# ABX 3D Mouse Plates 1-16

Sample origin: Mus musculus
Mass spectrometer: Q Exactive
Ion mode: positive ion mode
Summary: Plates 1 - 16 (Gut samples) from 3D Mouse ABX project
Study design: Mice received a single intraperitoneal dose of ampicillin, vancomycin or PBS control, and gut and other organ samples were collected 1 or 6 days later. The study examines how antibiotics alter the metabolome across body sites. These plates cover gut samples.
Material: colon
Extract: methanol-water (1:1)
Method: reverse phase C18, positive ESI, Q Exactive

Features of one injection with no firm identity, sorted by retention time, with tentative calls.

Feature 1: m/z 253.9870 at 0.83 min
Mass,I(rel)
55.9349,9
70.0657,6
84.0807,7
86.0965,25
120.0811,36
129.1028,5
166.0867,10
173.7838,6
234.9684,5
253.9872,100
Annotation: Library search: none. No confident formula.

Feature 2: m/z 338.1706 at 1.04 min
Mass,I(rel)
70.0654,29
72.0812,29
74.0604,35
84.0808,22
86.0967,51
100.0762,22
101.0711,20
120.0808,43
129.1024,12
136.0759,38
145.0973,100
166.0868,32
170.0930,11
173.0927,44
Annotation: [M+H]+ of C16H23N3O5; a weak lead is Thr-Ala-Phe, CC(NC(=O)C(N)C(C)O)C(=O)NC(Cc1ccccc1)C(=O)O or something close to it.
Annotated peaks: 173.0927 = C7H13N2O3+ | 170.0930 = C7H12N3O2+ | 166.0868 = C9H12NO2+ | 145.0973 = C6H13N2O2+ | 136.0759 = C8H10NO+ | 129.1024 = C6H13N2O+ | 120.0808 = C8H10N+ | 101.0711 = C4H9N2O+ | 100.0762 = C5H10NO+ | 86.0967 = C5H12N+ | 84.0808 = C5H10N+ | 74.0604 = C3H8NO+ | 72.0812 = C4H10N+ | 70.0654 = C4H8N+
Possible structures for C16H23N3O5 [M+H]+ (probability): 27% Thr-Ala-Phe, CC(NC(=O)C(N)C(C)O)C(=O)NC(Cc1ccccc1)C(=O)O | 5% Ala-Thr-Phe, CC(N)C(=O)NC(C(=O)NC(Cc1ccccc1)C(=O)O)C(C)O | 68% something else

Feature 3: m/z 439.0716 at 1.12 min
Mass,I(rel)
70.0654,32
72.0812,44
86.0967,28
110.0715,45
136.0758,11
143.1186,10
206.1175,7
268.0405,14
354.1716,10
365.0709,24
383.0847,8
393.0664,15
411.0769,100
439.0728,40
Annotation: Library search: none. Tentative formulas, best first: C22H17Cl2N4O2+ (83% of fragment height). Losses from the precursor: CO to 411.0769, CH2O2 to 393.0664, C2H2O3 to 365.0709. By mass alone: 143.1186 C7H15N2O+, 136.0758 C8H10NO+, 110.0715 C5H8N3+, 86.0967 C5H12N+, 72.0812 C4H10N+, 70.0654 C4H8N+.

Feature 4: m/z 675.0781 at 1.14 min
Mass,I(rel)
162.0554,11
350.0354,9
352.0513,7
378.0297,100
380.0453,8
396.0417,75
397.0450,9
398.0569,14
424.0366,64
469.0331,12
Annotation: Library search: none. Tentative formulas, best first: C24H23N2O21+ (100% of fragment height).

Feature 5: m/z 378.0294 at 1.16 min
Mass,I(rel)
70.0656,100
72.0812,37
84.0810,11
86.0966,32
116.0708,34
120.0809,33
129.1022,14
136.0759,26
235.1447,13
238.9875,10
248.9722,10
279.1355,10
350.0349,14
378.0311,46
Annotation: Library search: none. Tentative formulas, best first: C12H12NO13+ (81% of fragment height); C18H14Cl2NO4+ (81% of fragment height). Under C12H12NO13+: fragments: 350.0349 C11H12NO12+, 248.9722 C3H5O13+, 238.9875 C2H7O13+, 70.0656 C4H8N+. Losses from the precursor: CO to 350.0349.

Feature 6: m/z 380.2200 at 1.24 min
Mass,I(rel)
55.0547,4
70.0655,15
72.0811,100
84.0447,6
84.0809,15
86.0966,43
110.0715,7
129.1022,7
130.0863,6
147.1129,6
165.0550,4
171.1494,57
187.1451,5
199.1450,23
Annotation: [M+H]+ of C19H29N3O5; a weak lead is Val-Val-Tyr, CC(C)C(N)C(=O)NC(C(=O)NC(Cc1ccc(O)cc1)C(=O)O)C(C)C or something close to it. Class: Polypeptides.
Annotated peaks: 199.1450 = C10H19N2O2+ | 187.1451 = C9H19N2O2+ | 171.1494 = C9H19N2O+ | 165.0550 = C9H9O3+ | 147.1129 = C6H15N2O2+ | 130.0863 = C6H12NO2+ | 129.1022 = C6H13N2O+ | 110.0715 = C5H8N3+ | 86.0966 = C5H12N+ | 84.0809 = C5H10N+ | 84.0447 = C4H6NO+ | 72.0811 = C4H10N+ | 70.0655 = C4H8N+ | 55.0547 = C4H7+
Possible structures for C19H29N3O5 [M+H]+ (probability): 70% Val-Val-Tyr, CC(C)C(N)C(=O)NC(C(=O)NC(Cc1ccc(O)cc1)C(=O)O)C(C)C | 30% something else

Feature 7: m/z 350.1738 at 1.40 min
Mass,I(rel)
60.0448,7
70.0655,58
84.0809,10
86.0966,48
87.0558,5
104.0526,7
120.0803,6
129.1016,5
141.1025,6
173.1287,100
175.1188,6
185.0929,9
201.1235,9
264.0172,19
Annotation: Likely formula C14H27N3O5S ([M+H]+, ion C14H28N3O5S+). Class: Carboxylic acids and derivatives.
Annotated peaks: 201.1235 = C9H17N2O3+ | 185.0929 = C8H13N2O3+ | 173.1287 = C8H17N2O2+ | 141.1025 = C7H13N2O+ | 129.1016 = C6H13N2O+ | 120.0803 = C8H10N+ | 104.0526 = C4H10NS+ | 87.0558 = C3H7N2O+ | 86.0966 = C5H12N+ | 84.0809 = C5H10N+ | 70.0655 = C4H8N+ | 60.0448 = C2H6NO+
Possible structures for C14H27N3O5S [M+H]+ (probability): 30% Ser-Ile-Met, CCC(C)C(NC(=O)C(N)CO)C(=O)NC(CCSC)C(=O)O | 16% Ser-Leu-Met, CSCCC(NC(=O)C(CC(C)C)NC(=O)C(N)CO)C(=O)O | 54% something else

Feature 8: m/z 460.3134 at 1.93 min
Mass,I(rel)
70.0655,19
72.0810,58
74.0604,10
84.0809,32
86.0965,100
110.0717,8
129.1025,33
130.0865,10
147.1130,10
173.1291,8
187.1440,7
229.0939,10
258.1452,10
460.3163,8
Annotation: Likely formula C21H41N5O6 ([M+H]+, ion C21H42N5O6+). Class: Polypeptides.
Annotated peaks: 460.3163 = precursor | 258.1452 = C11H20N3O4+ | 229.0939 = C8H13N4O4+ | 187.1440 = C9H19N2O2+ | 173.1291 = C8H17N2O2+ | 147.1130 = C6H15N2O2+ | 130.0865 = C6H12NO2+ | 129.1025 = C6H13N2O+ | 110.0717 = C5H8N3+ | 86.0965 = C5H12N+ | 84.0809 = C5H10N+ | 74.0604 = C3H8NO+ | 72.0810 = C4H10N+ | 70.0655 = C4H8N+
Possible structures for C21H41N5O6 [M+H]+ (probability): 6% CC(C)CC(N)C(=O)NC(C(=O)NC(C(=O)NC(CCCCN)C(=O)O)C(C)C)C(C)O (in silico) | 4% CC(C)CC(NC(=O)C(NC(=O)C(N)C(C)C)C(C)O)C(=O)NC(CCCCN)C(=O)O (in silico) | 90% something else

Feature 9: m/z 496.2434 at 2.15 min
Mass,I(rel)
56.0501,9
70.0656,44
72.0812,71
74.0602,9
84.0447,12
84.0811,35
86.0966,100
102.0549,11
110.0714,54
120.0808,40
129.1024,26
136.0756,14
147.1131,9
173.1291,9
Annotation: Ion formula probably C19H38N5O8S+. Another ion of the same compound would help confirm this.
Annotated peaks: 173.1291 = C8H17N2O2+ | 147.1131 = C6H15N2O2+ | 136.0756 = C8H10NO+ | 129.1024 = C6H13N2O+ | 120.0808 = C8H10N+ | 110.0714 = C5H8N3+ | 102.0549 = C4H8NO2+ | 86.0966 = C5H12N+ | 84.0811 = C5H10N+ | 84.0447 = C4H6NO+ | 74.0602 = C3H8NO+ | 72.0812 = C4H10N+ | 70.0656 = C4H8N+ | 56.0501 = C3H6N+

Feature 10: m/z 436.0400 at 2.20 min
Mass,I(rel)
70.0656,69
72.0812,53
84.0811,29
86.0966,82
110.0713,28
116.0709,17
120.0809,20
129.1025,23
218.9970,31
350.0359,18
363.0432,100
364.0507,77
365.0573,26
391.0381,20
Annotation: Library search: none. No confident formula. By mass alone: 129.1025 C6H13N2O+, 120.0809 C8H10N+, 116.0709 C5H10NO2+, 110.0713 C5H8N3+, 86.0966 C5H12N+, 84.0811 C5H10N+, 72.0812 C4H10N+, 70.0656 C4H8N+.

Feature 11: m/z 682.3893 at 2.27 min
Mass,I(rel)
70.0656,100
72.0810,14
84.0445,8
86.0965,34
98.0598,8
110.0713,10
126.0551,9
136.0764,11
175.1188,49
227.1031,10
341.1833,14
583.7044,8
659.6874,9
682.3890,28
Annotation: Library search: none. No confident formula. By mass alone: 136.0764 C8H10NO+, 126.0551 C6H8NO2+, 110.0713 C5H8N3+, 86.0965 C5H12N+, 84.0445 C4H6NO+, 72.0810 C4H10N+, 70.0656 C4H8N+.

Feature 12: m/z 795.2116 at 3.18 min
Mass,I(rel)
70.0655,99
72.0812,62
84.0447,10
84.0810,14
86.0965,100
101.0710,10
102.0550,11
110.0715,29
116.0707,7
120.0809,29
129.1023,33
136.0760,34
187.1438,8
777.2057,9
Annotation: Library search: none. No confident formula. By mass alone: 136.0760 C8H10NO+, 129.1023 C6H13N2O+, 120.0809 C8H10N+, 116.0707 C5H10NO2+, 110.0715 C5H8N3+, 102.0550 C4H8NO2+, 101.0710 C4H9N2O+, 86.0965 C5H12N+, 84.0810 C5H10N+, 84.0447 C4H6NO+, 72.0812 C4H10N+, 70.0655 C4H8N+.

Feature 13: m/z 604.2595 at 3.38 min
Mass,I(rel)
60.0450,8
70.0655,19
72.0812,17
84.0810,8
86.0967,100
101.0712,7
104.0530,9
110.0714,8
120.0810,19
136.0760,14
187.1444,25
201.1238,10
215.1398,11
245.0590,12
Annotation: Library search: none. No confident formula. By mass alone: 136.0760 C8H10NO+, 120.0810 C8H10N+, 110.0714 C5H8N3+, 101.0712 C4H9N2O+, 86.0967 C5H12N+, 84.0810 C5H10N+, 72.0812 C4H10N+, 70.0655 C4H8N+, 60.0450 C2H6NO+.

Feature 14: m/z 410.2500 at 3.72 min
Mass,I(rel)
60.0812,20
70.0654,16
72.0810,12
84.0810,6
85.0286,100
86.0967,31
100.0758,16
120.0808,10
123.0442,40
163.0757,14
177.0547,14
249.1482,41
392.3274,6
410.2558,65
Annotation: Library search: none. No confident formula. By mass alone: 123.0442 C7H7O2+, 120.0808 C8H10N+, 100.0758 C5H10NO+, 86.0967 C5H12N+, 85.0286 C4H5O2+, 84.0810 C5H10N+, 72.0810 C4H10N+, 70.0654 C4H8N+, 60.0812 C3H10N+.

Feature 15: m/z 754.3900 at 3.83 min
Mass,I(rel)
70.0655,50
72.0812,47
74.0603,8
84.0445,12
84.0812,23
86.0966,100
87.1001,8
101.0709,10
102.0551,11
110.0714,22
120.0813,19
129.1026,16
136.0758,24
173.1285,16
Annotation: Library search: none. Tentative formulas, best first: C40H56N3O11+ (91% of fragment height). By mass alone: 136.0758 C8H10NO+, 129.1026 C6H13N2O+, 120.0813 C8H10N+, 110.0714 C5H8N3+, 102.0551 C4H8NO2+, 101.0709 C4H9N2O+, 86.0966 C5H12N+, 84.0812 C5H10N+, 84.0445 C4H6NO+, 74.0603 C3H8NO+, 72.0812 C4H10N+, 70.0655 C4H8N+.

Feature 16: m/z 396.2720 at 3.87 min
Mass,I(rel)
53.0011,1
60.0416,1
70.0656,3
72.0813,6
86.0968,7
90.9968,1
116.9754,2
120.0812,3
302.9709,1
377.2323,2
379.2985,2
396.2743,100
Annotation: Ion formula probably C22H38NO5+.
Annotated peaks: 396.2743 = precursor | 120.0812 = C8H10N+ | 86.0968 = C5H12N+ | 72.0813 = C4H10N+ | 70.0656 = C4H8N+

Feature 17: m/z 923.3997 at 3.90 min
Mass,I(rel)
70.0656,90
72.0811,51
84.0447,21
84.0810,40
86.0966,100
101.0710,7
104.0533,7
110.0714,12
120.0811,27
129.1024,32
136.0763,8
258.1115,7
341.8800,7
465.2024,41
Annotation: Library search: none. No confident formula. By mass alone: 136.0763 C8H10NO+, 129.1024 C6H13N2O+, 120.0811 C8H10N+, 110.0714 C5H8N3+, 101.0710 C4H9N2O+, 86.0966 C5H12N+, 84.0810 C5H10N+, 84.0447 C4H6NO+, 72.0811 C4H10N+, 70.0656 C4H8N+.

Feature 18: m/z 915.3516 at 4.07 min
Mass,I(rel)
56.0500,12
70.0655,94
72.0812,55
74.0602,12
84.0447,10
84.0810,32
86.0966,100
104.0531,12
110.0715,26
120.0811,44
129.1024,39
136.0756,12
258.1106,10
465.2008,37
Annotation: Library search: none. No confident formula. By mass alone: 129.1024 C6H13N2O+, 120.0811 C8H10N+, 110.0715 C5H8N3+, 86.0966 C5H12N+, 84.0810 C5H10N+, 84.0447 C4H6NO+, 74.0602 C3H8NO+, 72.0812 C4H10N+, 70.0655 C4H8N+, 56.0500 C3H6N+.

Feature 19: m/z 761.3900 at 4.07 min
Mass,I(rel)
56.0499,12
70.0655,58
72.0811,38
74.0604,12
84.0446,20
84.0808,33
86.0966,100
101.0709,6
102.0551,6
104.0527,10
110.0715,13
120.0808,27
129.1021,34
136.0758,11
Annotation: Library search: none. No confident formula. By mass alone: 136.0758 C8H10NO+, 120.0808 C8H10N+, 110.0715 C5H8N3+, 102.0551 C4H8NO2+, 101.0709 C4H9N2O+, 86.0966 C5H12N+, 84.0808 C5H10N+, 84.0446 C4H6NO+, 74.0604 C3H8NO+, 72.0811 C4H10N+, 70.0655 C4H8N+, 56.0499 C3H6N+.

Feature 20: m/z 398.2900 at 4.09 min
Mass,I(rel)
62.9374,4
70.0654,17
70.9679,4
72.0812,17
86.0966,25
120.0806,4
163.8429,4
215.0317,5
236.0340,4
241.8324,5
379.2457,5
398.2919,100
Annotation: Ion formula probably C22H40NO5+. This scan alone may not settle the call.
Annotated peaks: 398.2919 = precursor | 120.0806 = C8H10N+ | 86.0966 = C5H12N+ | 72.0812 = C4H10N+ | 70.0654 = C4H8N+

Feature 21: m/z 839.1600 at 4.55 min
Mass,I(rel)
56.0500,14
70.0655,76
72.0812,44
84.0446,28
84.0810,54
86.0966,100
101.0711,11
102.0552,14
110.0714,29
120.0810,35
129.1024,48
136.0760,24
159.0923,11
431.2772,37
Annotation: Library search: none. No confident formula. By mass alone: 159.0923 C10H11N2+, 136.0760 C8H10NO+, 129.1024 C6H13N2O+, 120.0810 C8H10N+, 110.0714 C5H8N3+, 102.0552 C4H8NO2+, 101.0711 C4H9N2O+, 86.0966 C5H12N+, 84.0810 C5H10N+, 84.0446 C4H6NO+, 72.0812 C4H10N+, 70.0655 C4H8N+, 56.0500 C3H6N+.

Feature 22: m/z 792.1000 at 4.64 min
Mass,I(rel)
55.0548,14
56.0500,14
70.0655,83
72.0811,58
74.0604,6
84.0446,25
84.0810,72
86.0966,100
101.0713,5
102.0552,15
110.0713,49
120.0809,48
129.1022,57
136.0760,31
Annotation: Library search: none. No confident formula. By mass alone: 136.0760 C8H10NO+, 129.1022 C6H13N2O+, 120.0809 C8H10N+, 110.0713 C5H8N3+, 102.0552 C4H8NO2+, 101.0713 C4H9N2O+, 86.0966 C5H12N+, 84.0810 C5H10N+, 84.0446 C4H6NO+, 74.0604 C3H8NO+, 72.0811 C4H10N+, 70.0655 C4H8N+, 56.0500 C3H6N+, 55.0548 C4H7+.

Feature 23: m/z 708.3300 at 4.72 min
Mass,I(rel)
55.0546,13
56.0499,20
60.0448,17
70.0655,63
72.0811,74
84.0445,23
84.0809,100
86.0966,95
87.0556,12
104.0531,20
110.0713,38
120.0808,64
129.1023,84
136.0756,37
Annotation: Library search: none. No confident formula. By mass alone: 129.1023 C6H13N2O+, 120.0808 C8H10N+, 110.0713 C5H8N3+, 87.0556 C3H7N2O+, 86.0966 C5H12N+, 84.0809 C5H10N+, 84.0445 C4H6NO+, 72.0811 C4H10N+, 70.0655 C4H8N+, 60.0448 C2H6NO+, 56.0499 C3H6N+, 55.0546 C4H7+.

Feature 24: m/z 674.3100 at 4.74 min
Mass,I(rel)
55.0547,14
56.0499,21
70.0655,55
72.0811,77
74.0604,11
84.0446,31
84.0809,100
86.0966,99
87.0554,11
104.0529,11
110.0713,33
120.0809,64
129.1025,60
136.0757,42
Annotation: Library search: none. Tentative formulas, best first: C38H48N3O4S2+ (97% of fragment height). By mass alone: 136.0757 C8H10NO+, 129.1025 C6H13N2O+, 120.0809 C8H10N+, 110.0713 C5H8N3+, 87.0554 C3H7N2O+, 86.0966 C5H12N+, 84.0809 C5H10N+, 84.0446 C4H6NO+, 74.0604 C3H8NO+, 72.0811 C4H10N+, 70.0655 C4H8N+, 56.0499 C3H6N+, 55.0547 C4H7+.

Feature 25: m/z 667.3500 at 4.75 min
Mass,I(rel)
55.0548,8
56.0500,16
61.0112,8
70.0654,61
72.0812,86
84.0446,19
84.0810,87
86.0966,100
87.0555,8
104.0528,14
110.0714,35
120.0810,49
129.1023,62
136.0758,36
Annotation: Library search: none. No confident formula. By mass alone: 136.0758 C8H10NO+, 129.1023 C6H13N2O+, 120.0810 C8H10N+, 110.0714 C5H8N3+, 87.0555 C3H7N2O+, 86.0966 C5H12N+, 84.0810 C5H10N+, 84.0446 C4H6NO+, 72.0812 C4H10N+, 70.0654 C4H8N+, 56.0500 C3H6N+, 55.0548 C4H7+.

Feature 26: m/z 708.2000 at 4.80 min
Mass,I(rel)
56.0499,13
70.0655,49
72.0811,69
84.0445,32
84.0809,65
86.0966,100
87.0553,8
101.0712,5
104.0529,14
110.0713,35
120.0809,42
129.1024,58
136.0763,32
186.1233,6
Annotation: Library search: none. No confident formula. By mass alone: 136.0763 C8H10NO+, 129.1024 C6H13N2O+, 120.0809 C8H10N+, 110.0713 C5H8N3+, 101.0712 C4H9N2O+, 87.0553 C3H7N2O+, 86.0966 C5H12N+, 84.0809 C5H10N+, 84.0445 C4H6NO+, 72.0811 C4H10N+, 70.0655 C4H8N+, 56.0499 C3H6N+.

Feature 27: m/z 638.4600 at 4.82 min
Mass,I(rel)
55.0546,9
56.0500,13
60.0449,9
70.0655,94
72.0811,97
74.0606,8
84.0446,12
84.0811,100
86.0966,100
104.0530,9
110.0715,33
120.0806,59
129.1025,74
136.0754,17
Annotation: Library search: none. No confident formula. By mass alone: 129.1025 C6H13N2O+, 120.0806 C8H10N+, 110.0715 C5H8N3+, 86.0966 C5H12N+, 84.0811 C5H10N+, 84.0446 C4H6NO+, 74.0606 C3H8NO+, 72.0811 C4H10N+, 70.0655 C4H8N+, 60.0449 C2H6NO+, 56.0500 C3H6N+, 55.0546 C4H7+.

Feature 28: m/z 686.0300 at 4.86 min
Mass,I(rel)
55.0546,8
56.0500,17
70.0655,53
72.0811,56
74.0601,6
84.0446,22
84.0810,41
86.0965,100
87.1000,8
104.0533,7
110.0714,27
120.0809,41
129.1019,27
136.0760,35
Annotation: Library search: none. Tentative formulas, best first: C17H26N3O20P2S+ (92% of fragment height). By mass alone: 136.0760 C8H10NO+, 120.0809 C8H10N+, 110.0714 C5H8N3+, 86.0965 C5H12N+, 84.0810 C5H10N+, 84.0446 C4H6NO+, 74.0601 C3H8NO+, 72.0811 C4H10N+, 70.0655 C4H8N+, 56.0500 C3H6N+, 55.0546 C4H7+.

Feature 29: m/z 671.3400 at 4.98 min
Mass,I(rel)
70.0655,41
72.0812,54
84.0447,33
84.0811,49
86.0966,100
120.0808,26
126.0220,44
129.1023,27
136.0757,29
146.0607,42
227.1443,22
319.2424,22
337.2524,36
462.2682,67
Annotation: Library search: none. No confident formula. By mass alone: 136.0757 C8H10NO+, 129.1023 C6H13N2O+, 120.0808 C8H10N+, 86.0966 C5H12N+, 84.0811 C5H10N+, 84.0447 C4H6NO+, 72.0812 C4H10N+, 70.0655 C4H8N+.
